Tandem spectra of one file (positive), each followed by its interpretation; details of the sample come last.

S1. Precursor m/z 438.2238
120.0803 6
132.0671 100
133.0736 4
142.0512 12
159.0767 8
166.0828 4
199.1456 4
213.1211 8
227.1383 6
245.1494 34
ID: Likely formula C21H31N3O7 ([M+H]+, ion C21H32N3O7+). Elutes at 3.1 min.

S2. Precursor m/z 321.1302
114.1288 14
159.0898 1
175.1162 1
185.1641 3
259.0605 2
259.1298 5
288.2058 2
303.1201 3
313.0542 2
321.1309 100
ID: Ion formula probably C15H22NaO6+. A better scan would help confirm this. Elutes at 3.2 min.

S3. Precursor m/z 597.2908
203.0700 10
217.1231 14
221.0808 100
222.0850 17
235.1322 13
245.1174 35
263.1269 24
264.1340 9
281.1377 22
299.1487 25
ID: Ion formula probably C30H45O12+. Elutes at 3.2 min.
Annotated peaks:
  m/z 299.1487 C15H23O6+
  m/z 281.1377 C15H21O5+
  m/z 263.1269 C15H19O4+
  m/z 245.1174 C15H17O3+
  m/z 235.1322 C14H19O3+
  m/z 221.0808 C12H13O4+
  m/z 217.1231 C14H17O2+
  m/z 203.0700 C12H11O3+
Possible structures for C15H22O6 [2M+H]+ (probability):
  0.30 Hydroheptilidic-acid, CC(C)C1CCC2(O)COC(=O)C2C1C=C(CO)C(=O)O
  0.07 CC(C)C1CCC(O)(CO)C2C(=O)OCC(C(=O)O)=CC12
  0.03 C=C(C(=O)O)C(O)C1C(C(C)C)CCC2(O)COC(=O)C12
  0.60 something else

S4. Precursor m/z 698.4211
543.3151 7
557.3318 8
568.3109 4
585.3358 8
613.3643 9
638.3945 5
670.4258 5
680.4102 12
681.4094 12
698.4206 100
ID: Losses from the precursor: H2O to 680.4102, CO to 670.4258. Formula: undetermined. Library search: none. Elutes at 3.2 min.

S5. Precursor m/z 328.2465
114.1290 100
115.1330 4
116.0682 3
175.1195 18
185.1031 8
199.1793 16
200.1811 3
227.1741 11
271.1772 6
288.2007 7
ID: Ion formula probably C18H34NO4+. A better scan would help confirm this. Elutes at 3.2 min.

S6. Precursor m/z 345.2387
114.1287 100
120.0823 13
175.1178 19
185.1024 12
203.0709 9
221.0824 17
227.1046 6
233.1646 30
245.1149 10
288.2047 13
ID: Small ions: 114.1287 C7H16N+. Ranked ion formulas (unconfirmed): C17H33N2O5+, score 0.09. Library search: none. Elutes at 3.3 min.

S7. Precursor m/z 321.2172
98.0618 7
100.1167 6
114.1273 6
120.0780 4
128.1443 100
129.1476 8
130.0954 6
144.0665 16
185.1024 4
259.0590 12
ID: Ion formula probably C18H29N2O3+. Elutes at 3.3 min.
Annotated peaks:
  m/z 144.0665 C6H10NO3+
  m/z 128.1443 C8H18N+
  m/z 114.1273 C7H16N+

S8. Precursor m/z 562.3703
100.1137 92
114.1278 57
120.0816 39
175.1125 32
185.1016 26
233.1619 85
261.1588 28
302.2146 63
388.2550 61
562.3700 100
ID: Small ions: 120.0816 C8H10N+, 114.1278 C7H16N+. Formula: undetermined. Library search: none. Elutes at 3.5 min.

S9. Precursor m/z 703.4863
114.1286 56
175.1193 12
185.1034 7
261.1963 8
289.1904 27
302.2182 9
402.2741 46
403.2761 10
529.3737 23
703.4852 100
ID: Ion formula probably C36H63N8O6+. Elutes at 3.5 min.
Annotated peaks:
  m/z 703.4852 C36H63N8O6+ precursor
  m/z 302.2182 C13H28N5O3+
  m/z 261.1963 C16H25N2O+
  m/z 185.1034 C7H13N4O2+
  m/z 175.1193 C6H15N4O2+
  m/z 114.1286 C7H16N+
Possible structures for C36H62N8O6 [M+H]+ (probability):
  0.17 CCC(C)C(C(=O)NC(CCCN=C(N)N)C(=O)O)N(C)C(=O)C(CC(C)C)NC(=O)C(Cc1ccccc1)NC(=O)C(CC(C)C)N(C)C
  0.83 something else

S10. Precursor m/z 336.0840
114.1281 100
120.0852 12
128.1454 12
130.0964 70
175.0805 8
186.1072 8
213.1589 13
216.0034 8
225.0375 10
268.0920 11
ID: Composition C17H15NNaO5+; not identified further. Another ion of the same compound would help confirm this. Some main peaks are unassigned, so the spectrum may be mixed. Elutes at 3.6 min.

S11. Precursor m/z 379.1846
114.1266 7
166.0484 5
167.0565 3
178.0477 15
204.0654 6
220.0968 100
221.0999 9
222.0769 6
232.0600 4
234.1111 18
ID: Ranked ion formulas (unconfirmed): C19H27N2O6+, score 0.11. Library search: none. Elutes at 3.6 min.

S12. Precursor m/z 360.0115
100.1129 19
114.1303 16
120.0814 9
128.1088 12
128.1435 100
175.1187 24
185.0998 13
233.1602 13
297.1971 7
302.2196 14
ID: Small ions: 128.1435 C8H18N+, 120.0814 C8H10N+, 100.1129 C6H14N+. Formula: undetermined. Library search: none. Elutes at 3.6 min.

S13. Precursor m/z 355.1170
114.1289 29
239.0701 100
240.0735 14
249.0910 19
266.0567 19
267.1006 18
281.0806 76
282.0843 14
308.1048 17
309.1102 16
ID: Ranked ion formulas (unconfirmed): C12H23N2O8S+, score 0.08. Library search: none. Elutes at 3.6 min.

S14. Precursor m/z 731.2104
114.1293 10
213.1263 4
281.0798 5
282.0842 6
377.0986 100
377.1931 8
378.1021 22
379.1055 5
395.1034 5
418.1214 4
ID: Ion formula probably C40H36NaO12+. A better scan would help confirm this. Elutes at 3.7 min.
Annotated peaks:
  m/z 395.1034 C27H16NaO2+
  m/z 213.1263 C13H18NaO+

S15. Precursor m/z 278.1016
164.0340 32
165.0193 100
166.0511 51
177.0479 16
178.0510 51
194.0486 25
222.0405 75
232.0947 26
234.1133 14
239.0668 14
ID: Likely formula C14H15NO5 ([M+H]+, ion C14H16NO5+). Elutes at 3.7 min.
Annotated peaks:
  m/z 234.1133 C13H16NO3+ (loss of CO2)
  m/z 222.0405 C10H8NO5+ (loss of C4H8)
  m/z 178.0510 C9H8NO3+
  m/z 166.0511 C8H8NO3+
  m/z 165.0193 C8H5O4+
  m/z 164.0340 C8H6NO3+

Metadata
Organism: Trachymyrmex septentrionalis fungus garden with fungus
Instrument: maXis
Material: fungus garden
Extract: dichloromethane-methanol 2:1
Method: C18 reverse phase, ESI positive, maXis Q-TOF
Strain: JKS1884
Project: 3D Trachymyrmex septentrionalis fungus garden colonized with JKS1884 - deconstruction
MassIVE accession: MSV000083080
